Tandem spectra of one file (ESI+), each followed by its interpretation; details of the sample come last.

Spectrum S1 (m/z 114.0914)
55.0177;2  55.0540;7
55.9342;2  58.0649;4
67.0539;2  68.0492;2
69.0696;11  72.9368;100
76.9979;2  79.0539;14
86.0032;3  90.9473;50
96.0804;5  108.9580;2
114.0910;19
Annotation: The ion is C6H12NO+. Much of the strong signal is not assigned to this ion. tR 71 s.

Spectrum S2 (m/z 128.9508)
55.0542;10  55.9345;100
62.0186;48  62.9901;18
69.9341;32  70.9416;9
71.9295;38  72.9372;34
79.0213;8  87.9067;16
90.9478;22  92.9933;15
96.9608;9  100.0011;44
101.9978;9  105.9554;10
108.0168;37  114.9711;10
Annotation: Likely inorganic or metal-containing ion. This scan alone may not settle the call. tR 71 s.

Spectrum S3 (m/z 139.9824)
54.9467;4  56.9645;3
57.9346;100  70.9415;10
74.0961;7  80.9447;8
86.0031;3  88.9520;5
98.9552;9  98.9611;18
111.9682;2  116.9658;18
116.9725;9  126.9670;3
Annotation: Likely inorganic or metal-containing ion. tR 72 s.

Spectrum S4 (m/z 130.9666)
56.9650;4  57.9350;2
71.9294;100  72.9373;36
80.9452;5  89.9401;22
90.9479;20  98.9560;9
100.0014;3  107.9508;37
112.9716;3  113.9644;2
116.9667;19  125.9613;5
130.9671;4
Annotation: Likely inorganic or metal-containing ion. tR 72 s.

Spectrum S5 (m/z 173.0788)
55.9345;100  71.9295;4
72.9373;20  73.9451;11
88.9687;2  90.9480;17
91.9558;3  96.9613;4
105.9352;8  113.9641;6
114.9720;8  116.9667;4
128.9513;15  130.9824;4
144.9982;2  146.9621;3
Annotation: Likely inorganic or metal-containing ion. tR 73 s.

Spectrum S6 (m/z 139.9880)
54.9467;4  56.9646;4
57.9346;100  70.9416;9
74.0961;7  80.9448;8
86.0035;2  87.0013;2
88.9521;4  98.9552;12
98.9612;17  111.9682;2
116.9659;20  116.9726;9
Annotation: Likely inorganic or metal-containing ion. tR 73 s.

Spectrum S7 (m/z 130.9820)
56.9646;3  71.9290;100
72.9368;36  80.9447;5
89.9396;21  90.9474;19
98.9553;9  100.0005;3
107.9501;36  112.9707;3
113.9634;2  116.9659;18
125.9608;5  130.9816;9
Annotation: Likely inorganic or metal-containing ion. tR 73 s.

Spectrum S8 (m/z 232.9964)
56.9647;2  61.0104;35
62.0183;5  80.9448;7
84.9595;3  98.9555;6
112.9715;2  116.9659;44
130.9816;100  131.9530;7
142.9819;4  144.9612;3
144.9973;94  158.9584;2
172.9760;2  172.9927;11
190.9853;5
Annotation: Likely inorganic or metal-containing ion. tR 73 s.

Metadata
Run type: blank
Method: Orbitrap ID-X, LC-MS/MS
Data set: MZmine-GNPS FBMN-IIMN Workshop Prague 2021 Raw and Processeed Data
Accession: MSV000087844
